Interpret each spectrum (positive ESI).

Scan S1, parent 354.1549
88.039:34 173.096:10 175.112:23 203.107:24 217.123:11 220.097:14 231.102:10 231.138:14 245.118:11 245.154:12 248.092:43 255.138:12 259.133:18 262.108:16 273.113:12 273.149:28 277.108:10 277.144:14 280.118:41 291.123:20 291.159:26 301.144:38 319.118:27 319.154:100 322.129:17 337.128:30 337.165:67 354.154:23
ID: Ion formula C17H24NO7+; adduct and structure open. (p = 0.95). It comes off at 5.7 min.
Peak formulas, by exact mass: 88.039 C3H6NO2+; 173.096 C12H13O+; 175.112 C12H15O+; 203.107 C13H15O2+; 217.123 C14H17O2+; 220.097 C12H14NO3+; 231.102 C14H15O3+; 231.138 C15H19O2+; 245.118 C15H17O3+; 245.154 C16H21O2+; 248.092 C13H14NO4+; 259.133 C16H19O3+ (CH5NO4 lost); 262.108 C14H16NO4+ (C3H8O3 lost); 273.113 C16H17O4+ (CH7NO3 lost); 277.108 C15H17O5+ (C2H7NO2 lost); 277.144 C16H21O4+ (CH3NO3 lost); 280.118 C14H18NO5+ (C3H6O2 lost); 291.123 C16H19O5+ (CH5NO2 lost); 319.118 C17H19O6+ (H2O + NH3 lost); 322.129 C16H20NO6+ (CH4O lost); 337.128 C17H21O7+ (NH3 lost); 354.154 precursor

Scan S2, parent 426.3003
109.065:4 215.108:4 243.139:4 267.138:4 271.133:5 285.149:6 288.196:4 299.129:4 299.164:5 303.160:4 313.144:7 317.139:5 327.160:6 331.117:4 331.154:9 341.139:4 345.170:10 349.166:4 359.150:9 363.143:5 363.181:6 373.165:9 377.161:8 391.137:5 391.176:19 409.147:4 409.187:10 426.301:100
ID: Fragments with one fitting formula: 109.065 C7H9O+. It comes off at 6.5 min.

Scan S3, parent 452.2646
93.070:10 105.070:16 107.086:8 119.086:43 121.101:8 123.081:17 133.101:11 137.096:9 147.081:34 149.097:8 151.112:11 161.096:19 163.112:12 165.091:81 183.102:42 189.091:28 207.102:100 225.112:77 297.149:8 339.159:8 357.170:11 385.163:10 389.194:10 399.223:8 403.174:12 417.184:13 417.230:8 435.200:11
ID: Ion C24H38NO7+, likely [M+NH4]+ of C24H34O7; structure open. (p = 0.89). It comes off at 8.2 min.
Peak formulas, by exact mass: 93.070 C7H9+; 105.070 C8H9+; 107.086 C8H11+; 119.086 C9H11+; 121.101 C9H13+; 123.081 C8H11O+; 137.096 C9H13O+; 147.081 C10H11O+; 149.097 C10H13O+; 151.112 C10H15O+; 161.096 C11H13O+; 163.112 C11H15O+; 165.091 C10H13O2+; 183.102 C10H15O3+; 189.091 C12H13O2+; 207.102 C12H15O3+; 225.112 C12H17O4+; 339.159 C21H23O4+; 357.170 C21H25O5+ (C3H13NO2 lost)

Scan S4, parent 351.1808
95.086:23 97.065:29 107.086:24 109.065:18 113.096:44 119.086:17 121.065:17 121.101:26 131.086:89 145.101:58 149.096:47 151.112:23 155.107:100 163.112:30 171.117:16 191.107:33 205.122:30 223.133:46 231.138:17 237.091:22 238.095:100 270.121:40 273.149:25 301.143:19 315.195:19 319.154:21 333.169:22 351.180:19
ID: Best ion formula, uncertain: C19H27O6+. (p = 0.81). It comes off at 8.4 min.
Peak formulas, by exact mass: 95.086 C7H11+; 97.065 C6H9O+; 107.086 C8H11+; 109.065 C7H9O+; 113.096 C7H13O+; 119.086 C9H11+; 121.065 C8H9O+; 121.101 C9H13+; 131.086 C10H11+; 149.096 C10H13O+; 151.112 C10H15O+; 155.107 C9H15O2+; 163.112 C11H15O+; 171.117 C13H15+; 191.107 C12H15O2+; 205.122 C13H17O2+; 223.133 C13H19O3+; 231.138 C15H19O2+; 237.091 C16H13O2+; 273.149 C17H21O3+ (C2H6O3 lost); 301.143 C18H21O4+ (CH6O2 lost); 319.154 C18H23O5+ (CH4O lost); 333.169 C19H25O5+ (H2O lost); 351.180 precursor

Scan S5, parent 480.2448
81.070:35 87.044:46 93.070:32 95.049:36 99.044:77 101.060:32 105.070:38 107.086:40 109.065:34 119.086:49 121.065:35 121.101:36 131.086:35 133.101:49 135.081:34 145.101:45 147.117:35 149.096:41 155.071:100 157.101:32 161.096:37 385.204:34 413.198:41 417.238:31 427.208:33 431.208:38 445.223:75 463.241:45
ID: Ion formula C21H38NO11+; adduct and structure open. This scan alone may not settle the call. (p = 0.96). It comes off at 8.5 min.
Peak formulas, by exact mass: 81.070 C6H9+; 87.044 C4H7O2+; 93.070 C7H9+; 95.049 C6H7O+; 99.044 C5H7O2+; 101.060 C5H9O2+; 105.070 C8H9+; 107.086 C8H11+; 109.065 C7H9O+; 119.086 C9H11+; 121.065 C8H9O+; 121.101 C9H13+; 131.086 C10H11+; 135.081 C9H11O+; 147.117 C11H15+; 149.096 C10H13O+; 155.071 C8H11O3+; 157.101 C12H13+; 161.096 C11H13O+; 463.241 C21H37NO10+•

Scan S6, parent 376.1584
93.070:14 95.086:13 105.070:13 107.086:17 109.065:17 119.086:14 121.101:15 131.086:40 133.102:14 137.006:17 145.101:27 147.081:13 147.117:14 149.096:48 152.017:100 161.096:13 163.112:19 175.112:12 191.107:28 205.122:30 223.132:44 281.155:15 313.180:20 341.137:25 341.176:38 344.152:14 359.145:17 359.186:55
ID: Fragments with one fitting formula: 163.112 C11H15O+, 149.096 C10H13O+, 147.117 C11H15+, 131.086 C10H11+, 121.101 C9H13+, 119.086 C9H11+, 109.065 C7H9O+, 107.086 C8H11+, 105.070 C8H9+, 95.086 C7H11+, 93.070 C7H9+. It comes off at 8.6 min.

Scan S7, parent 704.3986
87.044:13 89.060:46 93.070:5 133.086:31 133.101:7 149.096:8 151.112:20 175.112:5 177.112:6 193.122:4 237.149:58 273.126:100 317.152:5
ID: Fragments with one fitting formula: 151.112 C10H15O+, 149.096 C10H13O+, 93.070 C7H9+, 89.060 C4H9O2+, 87.044 C4H7O2+. Commonly read as 89.060 (polyethylene glycol unit), though other structures fit. Formula candidates: C31H63NO14P+ 0.46; C36H59NNaO11+ 0.10. It comes off at 8.6 min.

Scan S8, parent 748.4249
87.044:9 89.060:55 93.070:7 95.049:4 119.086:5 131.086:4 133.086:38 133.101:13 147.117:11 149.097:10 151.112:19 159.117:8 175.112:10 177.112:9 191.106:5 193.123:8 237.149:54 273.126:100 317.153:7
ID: Fragments with one fitting formula: 159.117 C12H15+, 151.112 C10H15O+, 149.097 C10H13O+, 147.117 C11H15+, 119.086 C9H11+, 93.070 C7H9+, 89.060 C4H9O2+, 87.044 C4H7O2+. Commonly read as 89.060 (polyethylene glycol unit), though other structures fit. It comes off at 8.6 min.

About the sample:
Source given for the study: Ocean Environmental Samples
Acquired on: Q Exactive
Setting: ocean, CCE P2107 cruise
Method: Q Exactive
Title: 220420 CCEP2107JA EnvMetabOrbi
